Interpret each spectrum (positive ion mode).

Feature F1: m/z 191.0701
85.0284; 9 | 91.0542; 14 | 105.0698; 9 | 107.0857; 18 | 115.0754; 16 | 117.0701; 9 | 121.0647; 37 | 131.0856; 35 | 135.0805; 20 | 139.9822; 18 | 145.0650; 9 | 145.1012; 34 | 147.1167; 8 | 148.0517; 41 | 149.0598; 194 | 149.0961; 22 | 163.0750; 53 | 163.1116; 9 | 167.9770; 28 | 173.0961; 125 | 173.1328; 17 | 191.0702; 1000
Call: Low-mass fragments fit 135.0805 C9H11O+, 131.0856 C10H11+, 121.0647 C8H9O+, 115.0754 C6H11O2+, 91.0542 C7H7+. Elutes at 7.4 min.

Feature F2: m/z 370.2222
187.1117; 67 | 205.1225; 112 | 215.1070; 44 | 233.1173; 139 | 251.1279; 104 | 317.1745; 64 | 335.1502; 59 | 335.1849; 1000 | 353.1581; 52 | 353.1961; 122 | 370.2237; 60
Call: Unassigned. Elutes at 7.4 min.

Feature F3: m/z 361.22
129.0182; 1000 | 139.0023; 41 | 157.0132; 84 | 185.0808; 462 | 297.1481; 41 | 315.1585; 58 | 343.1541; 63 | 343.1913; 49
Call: Low-mass fragments fit 157.0132 C6H5O5+, 129.0182 C5H5O4+. Elutes at 7.5 min.

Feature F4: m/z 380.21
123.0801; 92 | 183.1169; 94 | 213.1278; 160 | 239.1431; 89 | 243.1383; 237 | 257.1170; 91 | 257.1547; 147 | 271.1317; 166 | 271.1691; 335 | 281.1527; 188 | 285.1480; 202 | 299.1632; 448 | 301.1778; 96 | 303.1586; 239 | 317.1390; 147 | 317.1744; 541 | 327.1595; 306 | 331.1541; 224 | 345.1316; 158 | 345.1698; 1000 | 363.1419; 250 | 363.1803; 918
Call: Low-mass fragments fit 123.0801 C8H11O+. Elutes at 7.5 min.

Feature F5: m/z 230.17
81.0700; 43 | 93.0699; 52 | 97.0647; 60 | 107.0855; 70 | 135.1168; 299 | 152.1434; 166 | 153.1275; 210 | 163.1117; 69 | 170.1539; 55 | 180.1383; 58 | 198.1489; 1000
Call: Low-mass fragments fit 152.1434 C10H18N+. Elutes at 7.5 min.

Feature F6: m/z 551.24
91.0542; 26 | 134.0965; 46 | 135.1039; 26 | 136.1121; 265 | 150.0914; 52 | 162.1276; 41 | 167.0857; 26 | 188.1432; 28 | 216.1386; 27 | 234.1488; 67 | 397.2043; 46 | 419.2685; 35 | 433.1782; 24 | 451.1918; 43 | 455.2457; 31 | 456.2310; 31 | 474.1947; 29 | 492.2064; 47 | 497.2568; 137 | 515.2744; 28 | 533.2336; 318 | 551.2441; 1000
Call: Low-mass fragments fit 162.1276 C11H16N+, 150.0914 C9H12NO+, 136.1121 C9H14N+, 134.0965 C9H12N+, 91.0542 C7H7+. Elutes at 7.5 min.

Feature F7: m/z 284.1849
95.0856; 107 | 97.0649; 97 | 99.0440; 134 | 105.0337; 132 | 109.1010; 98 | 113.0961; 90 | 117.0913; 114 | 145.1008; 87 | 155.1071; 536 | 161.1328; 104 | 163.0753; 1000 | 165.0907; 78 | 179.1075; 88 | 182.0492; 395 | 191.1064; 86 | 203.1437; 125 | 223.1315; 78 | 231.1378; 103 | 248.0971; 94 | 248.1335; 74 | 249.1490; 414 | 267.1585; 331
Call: Low-mass fragments fit 161.1328 C12H17+, 155.1071 C9H15O2+, 117.0913 C6H13O2+, 113.0961 C7H13O+, 109.1010 C8H13+, 99.0440 C5H7O2+, 97.0649 C6H9O+, 95.0856 C7H11+. Elutes at 7.6 min.

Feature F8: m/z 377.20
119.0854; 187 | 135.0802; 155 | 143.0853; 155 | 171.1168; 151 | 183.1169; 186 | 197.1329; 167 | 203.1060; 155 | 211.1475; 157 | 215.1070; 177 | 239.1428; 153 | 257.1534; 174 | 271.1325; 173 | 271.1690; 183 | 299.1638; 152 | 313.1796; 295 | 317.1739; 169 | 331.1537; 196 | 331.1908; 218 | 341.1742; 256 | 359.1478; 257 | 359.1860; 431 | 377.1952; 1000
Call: Reads as calcium adduct ion (CaC17H36NO3Cl+). Elutes at 7.6 min.

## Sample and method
Source given for the study: environmental samples
Instrument: Q Exactive
Preparation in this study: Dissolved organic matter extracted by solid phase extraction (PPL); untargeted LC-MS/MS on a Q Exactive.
Extract: solid phase extraction PPL
Setting: coral reef incubation experiment
Material: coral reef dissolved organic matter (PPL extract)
Project: Coral reef DOM - REACTOME Hawaii 2017
Keywords: Coral, Incubation, Marine DOM
Accession: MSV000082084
